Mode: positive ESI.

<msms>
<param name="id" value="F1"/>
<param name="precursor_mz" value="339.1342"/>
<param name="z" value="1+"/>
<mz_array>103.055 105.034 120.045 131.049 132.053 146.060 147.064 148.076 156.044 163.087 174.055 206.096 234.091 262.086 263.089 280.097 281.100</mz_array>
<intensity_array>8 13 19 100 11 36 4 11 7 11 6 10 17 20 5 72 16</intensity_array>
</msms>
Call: Ion C19H19N2O4+, likely [M+H]+ of C19H18N2O4; structure open. Eluted at 3.2 min.
Peak formulas, by exact mass: 280.097 C17H14NO3+ (C2H5NO lost) | 262.086 C17H12NO2+ (C2H7NO2 lost) | 234.091 C16H12NO+ | 206.096 C15H12N+ | 174.055 C10H8NO2+ | 163.087 C9H11N2O+ | 156.044 C10H6NO+ | 148.076 C9H10NO+ | 146.060 C9H8NO+ | 131.049 C9H7O+ | 120.045 C7H6NO+ | 105.034 C7H5O+ | 103.055 C8H7+

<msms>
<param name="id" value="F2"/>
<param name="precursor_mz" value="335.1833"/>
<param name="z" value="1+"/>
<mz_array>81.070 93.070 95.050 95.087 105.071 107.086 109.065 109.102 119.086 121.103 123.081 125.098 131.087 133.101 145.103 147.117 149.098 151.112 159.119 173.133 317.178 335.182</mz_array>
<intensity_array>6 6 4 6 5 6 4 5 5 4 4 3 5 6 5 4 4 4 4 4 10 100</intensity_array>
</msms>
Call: Losses from the precursor: C6H10O5 to 173.133. Low-mass fragments fit 173.133 C13H17+, 119.086 C9H11+, 109.102 C8H13+, 107.086 C8H11+, 93.070 C7H9+, 81.070 C6H9+. No formula scored well. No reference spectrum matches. Eluted at 3.2 min.

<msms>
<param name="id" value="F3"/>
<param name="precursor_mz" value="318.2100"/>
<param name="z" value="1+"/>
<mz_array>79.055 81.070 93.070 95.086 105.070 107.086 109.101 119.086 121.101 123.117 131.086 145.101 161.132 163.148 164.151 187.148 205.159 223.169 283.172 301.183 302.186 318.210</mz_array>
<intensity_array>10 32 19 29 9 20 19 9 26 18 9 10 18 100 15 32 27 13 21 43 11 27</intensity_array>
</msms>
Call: Ion C16H32NO3S+, likely [M+NH4]+ of C16H28O3S; structure open. Eluted at 3.2 min.
Peak formulas, by exact mass: 318.210 C16H32NO3S+ precursor | 301.183 C16H29O3S+ (NH3 lost) | 283.172 C16H27O2S+ (H2O + NH3 lost) | 223.169 C14H23O2+ (C2H9NOS lost) | 205.159 C14H21O+ | 187.148 C14H19+ | 163.148 C12H19+ | 161.132 C12H17+ | 131.086 C10H11+ | 123.117 C9H15+ | 119.086 C9H11+ | 109.101 C8H13+ | 107.086 C8H11+ | 105.070 C8H9+ | 95.086 C7H11+ | 93.070 C7H9+ | 81.070 C6H9+ | 79.055 C6H7+

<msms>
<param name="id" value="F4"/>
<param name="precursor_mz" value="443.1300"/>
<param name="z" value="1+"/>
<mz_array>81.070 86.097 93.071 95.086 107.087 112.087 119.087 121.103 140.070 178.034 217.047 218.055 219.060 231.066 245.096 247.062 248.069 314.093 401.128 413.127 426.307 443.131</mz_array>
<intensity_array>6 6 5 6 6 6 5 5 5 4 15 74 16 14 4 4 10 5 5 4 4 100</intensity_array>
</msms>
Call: Best ion formula, uncertain: C21H24NaO9+. Eluted at 3.2 min.
Peak formulas, by exact mass: 443.131 C21H24NaO9+ precursor | 248.069 C13H12O5+• | 247.062 C13H11O5+ | 245.096 C18H13O+ | 231.066 C13H11O4+ | 218.055 C10H11NaO4+• | 217.047 C10H10NaO4+ | 95.086 C7H11+ | 81.070 C6H9+

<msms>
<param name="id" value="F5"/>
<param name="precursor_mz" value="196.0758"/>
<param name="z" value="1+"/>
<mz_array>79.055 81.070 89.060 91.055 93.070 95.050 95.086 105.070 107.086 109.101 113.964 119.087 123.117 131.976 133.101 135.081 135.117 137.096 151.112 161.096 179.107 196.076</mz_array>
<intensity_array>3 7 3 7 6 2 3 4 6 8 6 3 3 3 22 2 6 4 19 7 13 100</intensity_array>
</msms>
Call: Low-mass fragments fit 89.060 C4H9O2+, 81.070 C6H9+, 79.055 C6H7+. No formula scored well. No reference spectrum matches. Eluted at 3.2 min.

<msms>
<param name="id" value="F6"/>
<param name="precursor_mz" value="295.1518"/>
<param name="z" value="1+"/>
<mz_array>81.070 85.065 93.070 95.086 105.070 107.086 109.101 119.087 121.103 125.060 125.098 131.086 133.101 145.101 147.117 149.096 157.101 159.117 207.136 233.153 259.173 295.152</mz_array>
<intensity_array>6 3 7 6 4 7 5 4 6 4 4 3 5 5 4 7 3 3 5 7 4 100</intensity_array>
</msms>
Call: Best ion formula, uncertain: C14H24NaO5+. This scan alone may not settle the call. Eluted at 3.2 min.
Peak formulas, by exact mass: 295.152 C14H24NaO5+ precursor | 233.153 C13H22NaO2+ (CH2O3 lost) | 207.136 C11H20NaO2+ (C3H4O3 lost) | 157.101 C12H13+ | 149.096 C10H13O+ | 131.086 C10H11+ | 125.060 C7H9O2+ | 109.101 C8H13+ | 107.086 C8H11+ | 105.070 C8H9+ | 95.086 C7H11+ | 93.070 C7H9+ | 85.065 C5H9O+ | 81.070 C6H9+

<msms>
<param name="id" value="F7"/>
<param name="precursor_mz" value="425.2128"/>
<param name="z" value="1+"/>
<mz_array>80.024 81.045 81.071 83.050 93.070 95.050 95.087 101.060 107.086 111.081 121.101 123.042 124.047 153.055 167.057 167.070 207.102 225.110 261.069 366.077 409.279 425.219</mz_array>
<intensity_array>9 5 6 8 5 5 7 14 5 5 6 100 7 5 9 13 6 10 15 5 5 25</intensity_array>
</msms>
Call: Low-mass fragments fit 111.081 C7H11O+, 107.086 C8H11+, 95.050 C6H7O+, 93.070 C7H9+, 83.050 C5H7O+, 81.071 C6H9+, 81.045 C4H5N2+, 80.024 C3H2N3+. No formula scored well. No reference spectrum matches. Eluted at 3.2 min.

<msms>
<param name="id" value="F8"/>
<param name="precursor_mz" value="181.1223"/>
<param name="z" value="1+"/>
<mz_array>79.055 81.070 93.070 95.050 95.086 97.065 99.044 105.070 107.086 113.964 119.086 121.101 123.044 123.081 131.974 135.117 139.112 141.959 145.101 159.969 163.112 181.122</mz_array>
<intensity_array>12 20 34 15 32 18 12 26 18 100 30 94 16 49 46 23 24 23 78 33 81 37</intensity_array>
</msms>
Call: Ion C11H17O2+, likely [M+H]+ of C11H16O2; structure open. Eluted at 3.2 min.
Peak formulas, by exact mass: 181.122 C11H17O2+ precursor | 163.112 C11H15O+ (H2O lost) | 139.112 C9H15O+ (C2H2O lost) | 123.081 C8H11O+ (C3H6O lost) | 123.044 C7H7O2+ (C4H10 lost) | 119.086 C9H11+ (C2H6O2 lost) | 107.086 C8H11+ (C3H6O2 lost) | 105.070 C8H9+ (C3H8O2 lost) | 99.044 C5H7O2+ (C6H10 lost) | 97.065 C6H9O+ (C5H8O lost) | 95.086 C7H11+ (C4H6O2 lost) | 95.050 C6H7O+ (C5H10O lost) | 93.070 C7H9+ (C4H8O2 lost) | 81.070 C6H9+ | 79.055 C6H7+

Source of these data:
Source given for the study: Homo sapiens
MS platform: Q Exactive
Preparation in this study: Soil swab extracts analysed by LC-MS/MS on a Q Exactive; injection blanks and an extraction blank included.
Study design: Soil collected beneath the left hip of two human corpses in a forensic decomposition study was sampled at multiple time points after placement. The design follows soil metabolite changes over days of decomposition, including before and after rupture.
This injection: material: soil beneath corpse left hip; time: 10 days since placement; health: post rupture; setting: pine forest; treatment: corpse decomposition
Study: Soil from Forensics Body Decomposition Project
